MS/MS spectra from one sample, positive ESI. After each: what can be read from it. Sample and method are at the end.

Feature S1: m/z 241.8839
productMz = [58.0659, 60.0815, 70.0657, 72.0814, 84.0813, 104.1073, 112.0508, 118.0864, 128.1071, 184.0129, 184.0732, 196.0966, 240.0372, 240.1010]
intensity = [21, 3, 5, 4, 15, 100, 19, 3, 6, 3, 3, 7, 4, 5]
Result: No confident formula. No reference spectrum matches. RT = 0.2 min

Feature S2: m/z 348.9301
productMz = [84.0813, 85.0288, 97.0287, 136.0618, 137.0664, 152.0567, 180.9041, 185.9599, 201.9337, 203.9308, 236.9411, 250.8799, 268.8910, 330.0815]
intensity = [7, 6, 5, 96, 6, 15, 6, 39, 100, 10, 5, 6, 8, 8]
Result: Reads as inorganic or metal-containing ion. This scan alone may not settle the call. RT = 0.3 min

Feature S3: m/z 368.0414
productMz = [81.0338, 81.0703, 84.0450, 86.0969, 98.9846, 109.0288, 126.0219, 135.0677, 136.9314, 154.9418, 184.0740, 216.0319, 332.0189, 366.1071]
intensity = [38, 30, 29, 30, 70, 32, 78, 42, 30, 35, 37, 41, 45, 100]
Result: Small ions: 109.0288 C6H5O2+, 86.0969 C5H12N+, 84.0450 C4H6NO+, 81.0703 C6H9+, 81.0338 C5H5O+. No confident formula. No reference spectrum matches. RT = 0.4 min

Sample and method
Species: Mus musculus
Instrument: Q Exactive
Method: C8 column, positive mode, Q Exactive
Latitude and longitude as deposited: 35.19 N, 97.44 W
Material: heart slices
Extract: methanol-water (1:1)
Project: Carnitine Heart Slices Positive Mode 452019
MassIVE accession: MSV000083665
